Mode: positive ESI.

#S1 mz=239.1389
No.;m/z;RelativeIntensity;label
1;239.1378;49;precursor
2;221.1285;36;
3;198.1319;344;
4;197.1283;71;C10H17N2O2+ loss of C2H2O
5;194.0812;442;C10H12NO3+ loss of C2H7N
6;176.0708;34;
7;152.0706;999;C8H10NO2+ loss of C4H9NO
8;135.0441;84;C8H7O2+
9;134.0601;264;C8H8NO+
10;121.0652;26;
11;120.0283;28;
12;107.0494;40;C7H7O+
13;100.0398;122;C4H6NO2+
14;90.9771;102;
Interpretation: Best ion formula, uncertain: C12H19N2O3+. Confidence 0.81. Retention time: 164 s.

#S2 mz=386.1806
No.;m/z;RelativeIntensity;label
1;386.1804;659;precursor
2;363.0871;103;
3;345.0758;394;
4;335.0907;401;
5;317.0806;910;
6;305.7830;47;
7;299.0690;53;
8;281.1018;825;C14H17O6+
9;193.0493;92;C10H9O4+
10;149.0233;52;C8H5O3+
11;132.1019;999;C6H14NO2+
12;114.0916;125;C6H12NO+
13;90.9770;80;
14;88.0763;88;C4H10NO+
Interpretation: Ion C18H28NO8+, likely [M+H]+ of C18H27NO8; structure open. Class: Benzene and substituted derivatives. Confidence 0.87. Retention time: 166 s.
Possible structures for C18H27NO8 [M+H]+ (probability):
- O=C(OCCOCCO)c1ccc(C(=O)OCCN(CCO)CCO)cc1 (in silico), p=15%
- something else, p=85%

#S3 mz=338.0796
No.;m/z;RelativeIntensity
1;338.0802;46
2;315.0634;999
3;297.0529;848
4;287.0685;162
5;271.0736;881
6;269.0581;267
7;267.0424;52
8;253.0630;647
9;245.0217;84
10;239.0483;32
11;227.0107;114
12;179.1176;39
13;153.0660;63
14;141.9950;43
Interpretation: Likely iron adduct ion: FeC13H20N3O4+. This scan alone may not settle the call. Confidence 0.76. Retention time: 163 s.

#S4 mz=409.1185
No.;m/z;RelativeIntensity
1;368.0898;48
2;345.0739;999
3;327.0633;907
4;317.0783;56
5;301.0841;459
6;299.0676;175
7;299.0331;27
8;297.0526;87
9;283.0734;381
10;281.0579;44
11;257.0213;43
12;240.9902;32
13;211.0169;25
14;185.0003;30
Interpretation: Likely iron adduct ion: FeC18H27NO6+. Confidence 0.61. Retention time: 173 s.

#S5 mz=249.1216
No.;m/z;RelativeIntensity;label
1;249.1219;999;precursor
2;231.1512;67;
3;231.1123;301;
4;203.1171;246;
5;175.0869;111;C10H11N2O+ loss of CH7NaO2
6;160.1112;62;C11H14N+ loss of H4NNaO3
7;158.0601;316;C10H8NO+ loss of CH10NNaO2
8;146.0599;118;C9H8NO+
9;144.1014;79;C7H14NO2+
10;130.0650;85;C9H8N+
11;120.0808;150;C8H10N+
12;115.0755;61;C6H11O2+
13;91.0547;400;C7H7+
14;84.9603;61;
Interpretation: Best ion formula, uncertain: C11H18N2NaO3+. Another ion of the same compound would help confirm this. Confidence 0.50. Retention time: 170 s.

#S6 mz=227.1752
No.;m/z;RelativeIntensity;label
1;227.1754;511;precursor
2;209.1646;320;C12H21N2O+ loss of H2O
3;209.1285;232;
4;199.1446;20;
5;181.1337;21;
6;158.9641;36;
7;153.0659;34;
8;125.0711;147;C6H9N2O+
9;114.0915;22;
10;100.1124;999;C6H14N+
11;90.9771;335;
12;86.0969;124;C5H12N+
13;86.0606;103;C4H8NO+
14;83.0861;41;C6H11+
Interpretation: Tentatively 1,8-diazacyclotetradecane-2,7-dione, O=C1CCCCC(=O)NCCCCCCN1 (C12H22N2O2, [M+H]+). Confidence 0.62. Retention time: 154 s.
Possible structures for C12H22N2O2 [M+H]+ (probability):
- 1,8-diazacyclotetradecane-2,7-dione, O=C1CCCCC(=O)NCCCCCCN1, p=62%
- something else, p=38%

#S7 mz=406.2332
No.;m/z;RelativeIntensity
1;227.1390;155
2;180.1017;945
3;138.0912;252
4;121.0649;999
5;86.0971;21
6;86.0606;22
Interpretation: Tentative formulas, best first: C21H32N3O5+ (96% of fragment height). The first would be C21H31N3O5 as [M+H]+. If C21H32N3O5+: assigned ions: 227.1390 C11H19N2O3+, 180.1017 C10H14NO2+, 138.0912 C8H12NO+, 121.0649 C8H9O+. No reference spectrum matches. Retention time: 174 s.

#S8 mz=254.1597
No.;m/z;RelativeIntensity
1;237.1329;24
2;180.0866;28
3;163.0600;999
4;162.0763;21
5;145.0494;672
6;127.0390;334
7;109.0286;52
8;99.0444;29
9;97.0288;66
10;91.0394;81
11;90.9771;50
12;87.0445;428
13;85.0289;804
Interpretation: Ion C10H24NO6+, likely [M+NH4]+ of C10H20O6; structure open. Much of the strong signal is not assigned to this ion. Retention time: 173 s.

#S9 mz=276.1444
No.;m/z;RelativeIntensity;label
1;276.1451;201;precursor
2;258.1122;35;
3;252.8728;26;
4;216.1229;194;C10H18NO4+ (*CCN(CCOC(C)=O)CCOC(C)=O)
5;211.9270;33;
6;208.8830;32;
7;208.0823;33;
8;174.1125;25;
9;150.0770;24;
10;130.0863;25;
11;129.0909;34;
12;90.9772;21;
13;87.0445;999;C4H7O2+ (*CCOC(C)=O)
Interpretation: [M+H]+ of C12H21NO6, probably 2-[bis(2-acetyloxyethyl)amino]ethyl acetate, CC(=O)OCCN(CCOC(C)=O)CCOC(C)=O. Class: Carboxylic acids and derivatives. Confidence 0.74. Retention time: 163 s.
Possible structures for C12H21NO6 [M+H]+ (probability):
- 2-[bis(2-acetyloxyethyl)amino]ethyl acetate, CC(=O)OCCN(CCOC(C)=O)CCOC(C)=O, p=74%
- something else, p=26%

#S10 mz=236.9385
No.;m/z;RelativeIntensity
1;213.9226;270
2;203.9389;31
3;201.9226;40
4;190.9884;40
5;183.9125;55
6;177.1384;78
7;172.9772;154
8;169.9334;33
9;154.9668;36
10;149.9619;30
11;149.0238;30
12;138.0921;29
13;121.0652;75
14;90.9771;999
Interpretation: Reads as inorganic or metal-containing ion. Confidence 0.80. Retention time: 159 s.

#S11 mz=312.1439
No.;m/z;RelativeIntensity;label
1;312.1432;999;precursor
2;305.8585;78;
3;305.8299;114;
4;305.7990;79;
5;246.2293;41;
6;206.0805;56;C11H12NO3+
7;149.0231;327;C8H5O3+
8;132.1019;123;C6H14NO2+
9;89.0602;113;C4H9O2+
Interpretation: Best ion formula, uncertain: C15H22NO6+. Confidence 0.79. Retention time: 153 s.

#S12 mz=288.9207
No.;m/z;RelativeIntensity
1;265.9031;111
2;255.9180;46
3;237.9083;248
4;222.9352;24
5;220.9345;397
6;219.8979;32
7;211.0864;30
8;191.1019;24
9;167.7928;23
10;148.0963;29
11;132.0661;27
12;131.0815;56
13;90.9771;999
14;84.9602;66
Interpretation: Reads as inorganic or metal-containing ion. Confidence 0.80. Retention time: 154 s.

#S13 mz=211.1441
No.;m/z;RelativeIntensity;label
1;211.1440;999;precursor
2;194.0808;26;
3;183.1492;102;C10H19N2O+ loss of CO
4;177.0545;52;
5;168.0494;70;
6;155.1542;28;C9H19N2+ loss of C2O2
7;151.0753;338;C9H11O2+ loss of C2H8N2
8;138.1279;52;C9H16N+ loss of C2H3NO2
9;123.0442;115;C7H7O2+ loss of C4H12N2
10;119.0492;34;C8H7O+ loss of C3H12N2O
11;114.0916;38;C6H12NO+ loss of C5H7NO
12;98.0604;97;C5H8NO+
13;91.0547;29;C7H7+
14;86.0969;206;C5H12N+
Interpretation: Likely Cyclo(proline-leucine), CC(C)CC1NC(=O)C2CCCN2C1=O or a close isomer (C11H18N2O2, [M+H]+). Confidence 0.80. Retention time: 166 s.
Possible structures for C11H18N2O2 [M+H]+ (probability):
- Cyclo(proline-leucine), CC(C)CC1NC(=O)C2CCCN2C1=O, p=44%
- something else, p=56%

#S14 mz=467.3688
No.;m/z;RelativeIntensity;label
1;467.3686;458;precursor
2;334.2585;64;C17H36NO5+
3;276.2166;719;C14H30NO4+
4;218.1749;999;C11H24NO3+
5;160.1331;123;C8H18NO2+
6;142.1226;269;C8H16NO+
7;124.1122;23;
8;102.0916;32;
9;98.0968;26;
10;84.0813;77;C5H10N+
Interpretation: Best ion formula, uncertain: C23H51N2O7+. Confidence 0.66. Retention time: 157 s.

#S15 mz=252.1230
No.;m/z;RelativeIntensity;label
1;252.1234;763;precursor
2;228.9502;146;
3;211.1439;285;
4;210.9407;55;
5;207.1490;680;
6;207.0648;250;C11H11O4+ loss of C2H7N
7;205.9344;45;
8;179.1184;59;
9;163.0388;999;C9H7O3+ loss of C4H11NO
10;162.1280;49;C11H16N+ loss of C2H2O4
11;121.0652;67;C8H9O+
12;101.0602;33;
13;87.0446;61;C4H7O2+
14;86.0971;75;C5H12N+
Interpretation: Best ion formula, uncertain: C13H18NO4+. Confidence 0.78. Retention time: 163 s.

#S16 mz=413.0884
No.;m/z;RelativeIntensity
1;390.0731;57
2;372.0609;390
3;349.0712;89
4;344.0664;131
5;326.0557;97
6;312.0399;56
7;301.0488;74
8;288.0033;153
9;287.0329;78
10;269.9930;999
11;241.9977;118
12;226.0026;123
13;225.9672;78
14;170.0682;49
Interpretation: Likely iron adduct ion: FeC17H25O8+. Confidence 0.71. Retention time: 173 s.

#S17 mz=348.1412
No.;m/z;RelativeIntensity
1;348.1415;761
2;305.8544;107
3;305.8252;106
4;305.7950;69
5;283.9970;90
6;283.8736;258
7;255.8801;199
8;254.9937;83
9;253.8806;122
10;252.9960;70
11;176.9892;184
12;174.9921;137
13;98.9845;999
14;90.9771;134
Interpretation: Best ion formula, uncertain: C16H23NNaO6+. Another ion of the same compound would help confirm this. Retention time: 155 s.

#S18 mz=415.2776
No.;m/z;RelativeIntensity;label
1;415.2777;999;precursor
2;355.2562;82;C17H36N2NaO4+ loss of C2H4O2
3;333.2743;116;C17H37N2O4+ loss of C2H3NaO2
4;311.2310;22;C15H32N2NaO3+
5;219.1103;18;
6;218.1748;359;C11H24NO3+
7;200.1650;15;C11H22NO2+
8;169.8691;11;
9;160.1332;221;C8H18NO2+
10;142.1227;60;C8H16NO+
11;113.0716;10;
12;113.0601;18;C6H9O2+
13;102.0918;11;
14;90.9772;12;
Interpretation: Best ion formula, uncertain: C19H40N2NaO6+. Confidence 0.50. Retention time: 161 s.

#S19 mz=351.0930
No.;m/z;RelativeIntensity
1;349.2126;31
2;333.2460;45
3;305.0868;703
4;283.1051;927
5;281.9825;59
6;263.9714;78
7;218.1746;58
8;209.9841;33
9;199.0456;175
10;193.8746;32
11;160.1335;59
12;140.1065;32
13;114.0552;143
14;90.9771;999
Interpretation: Losses from the precursor: CH2O2 to 305.0868. Small ions: 114.0552 C5H8NO2+. No confident formula. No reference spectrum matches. Retention time: 164 s.

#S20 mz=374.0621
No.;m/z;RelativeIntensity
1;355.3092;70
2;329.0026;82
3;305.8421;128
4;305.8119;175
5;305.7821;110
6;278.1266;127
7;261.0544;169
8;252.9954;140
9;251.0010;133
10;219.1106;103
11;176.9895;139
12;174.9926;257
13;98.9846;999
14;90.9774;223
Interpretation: Reads as inorganic or metal-containing ion. This scan alone may not settle the call. Confidence 0.66. Retention time: 161 s.

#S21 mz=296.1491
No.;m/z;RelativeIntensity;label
1;296.1492;999;precursor
2;251.0923;57;C13H15O5+ loss of C2H7N
3;193.0490;99;C10H9O4+
4;188.1853;43;
5;184.1109;37;
6;149.0232;796;C8H5O3+
7;96.0450;52;C5H6NO+
8;90.9770;118;
9;87.0441;49;C4H7O2+
Interpretation: Best ion formula, uncertain: C15H22NO5+. Confidence 0.56. Retention time: 156 s.

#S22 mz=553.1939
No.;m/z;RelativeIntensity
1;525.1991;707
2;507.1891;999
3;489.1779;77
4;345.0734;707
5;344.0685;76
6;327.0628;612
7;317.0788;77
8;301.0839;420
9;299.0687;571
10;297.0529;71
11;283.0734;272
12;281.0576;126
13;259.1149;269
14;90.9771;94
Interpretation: Losses from the precursor: CO to 525.1991, CH2O2 to 507.1891. Tentative formulas, best first: C30H30N2NaO7+ (94% of fragment height). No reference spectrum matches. Retention time: 173 s.

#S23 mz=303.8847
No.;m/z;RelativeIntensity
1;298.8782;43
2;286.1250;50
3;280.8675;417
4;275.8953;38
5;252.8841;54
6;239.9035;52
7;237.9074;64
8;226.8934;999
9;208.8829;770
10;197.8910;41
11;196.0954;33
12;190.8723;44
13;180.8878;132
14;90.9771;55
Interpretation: Reads as inorganic or metal-containing ion. Confidence 0.80. Retention time: 159 s.

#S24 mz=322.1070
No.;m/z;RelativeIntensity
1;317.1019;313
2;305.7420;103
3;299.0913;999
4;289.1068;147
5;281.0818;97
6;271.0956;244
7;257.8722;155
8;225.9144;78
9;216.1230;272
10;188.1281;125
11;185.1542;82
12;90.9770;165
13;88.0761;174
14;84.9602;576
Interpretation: Small ions: 88.0761 C4H10NO+. No confident formula. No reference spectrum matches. Retention time: 161 s.

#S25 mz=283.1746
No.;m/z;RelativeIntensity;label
1;283.1764;148;precursor
2;273.7309;53;
3;238.0529;46;
4;231.8993;68;
5;185.1283;53;
6;179.0696;59;
7;177.1118;88;C8H17O4+ (*CCOCCOCCOCCO)
8;150.0548;102;
9;133.0861;481;C6H13O3+ (*CCOCCOCCO)
10;89.0602;999;C4H9O2+ (*CCOCCO)
Interpretation: [M+H]+ of C12H26O7, probably Hexaethylene glycol, OCCOCCOCCOCCOCCOCCO. Class: Organooxygen compounds. Confidence 0.81. Retention time: 157 s.
Possible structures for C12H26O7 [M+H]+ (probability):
- Hexaethylene glycol, OCCOCCOCCOCCOCCOCCO, p=81%
- something else, p=19%

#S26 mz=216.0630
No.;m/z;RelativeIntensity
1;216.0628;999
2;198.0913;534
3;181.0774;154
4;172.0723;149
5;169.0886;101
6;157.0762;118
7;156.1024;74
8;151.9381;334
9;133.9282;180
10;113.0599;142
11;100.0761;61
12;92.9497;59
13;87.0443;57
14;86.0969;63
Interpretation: Best ion formula, uncertain: C10H11NNaO3+. Another ion of the same compound would help confirm this. Retention time: 170 s.

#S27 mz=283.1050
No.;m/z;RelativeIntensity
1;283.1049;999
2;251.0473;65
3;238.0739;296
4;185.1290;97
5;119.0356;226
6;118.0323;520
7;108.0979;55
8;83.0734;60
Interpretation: Composition C14H16N2NaO3+; not identified further. This scan alone may not settle the call. Retention time: 167 s.

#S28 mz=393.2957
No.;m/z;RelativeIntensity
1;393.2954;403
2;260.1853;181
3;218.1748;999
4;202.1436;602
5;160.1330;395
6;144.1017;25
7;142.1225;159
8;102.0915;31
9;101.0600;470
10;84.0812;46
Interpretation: Tentative formulas, best first: C19H41N2O6+ (100% of fragment height). If C19H41N2O6+: main product ions: 260.1853 C13H26NO4+, 218.1748 C11H24NO3+, 202.1436 C10H20NO3+, 160.1330 C8H18NO2+, 142.1225 C8H16NO+, 101.0600 C5H9O2+, 84.0812 C5H10N+. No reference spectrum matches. Retention time: 157 s.

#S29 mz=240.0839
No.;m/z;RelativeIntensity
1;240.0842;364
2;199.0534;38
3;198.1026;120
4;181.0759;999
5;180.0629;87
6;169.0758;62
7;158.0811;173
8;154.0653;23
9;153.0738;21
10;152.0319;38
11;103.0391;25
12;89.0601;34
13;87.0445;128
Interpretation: Ion C9H15NNaO5+, likely [M+Na]+ of C9H15NO5; structure open. Retention time: 171 s.

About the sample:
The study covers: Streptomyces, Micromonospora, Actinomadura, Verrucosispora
Mass spectrometer: Q Exactive
Run details: extract: ethyl acetate; time: 7 days; medium: medium A1; material: bacterial culture crude extract; method: Q Exactive, C18, positive mode; strain: PTE-016
Data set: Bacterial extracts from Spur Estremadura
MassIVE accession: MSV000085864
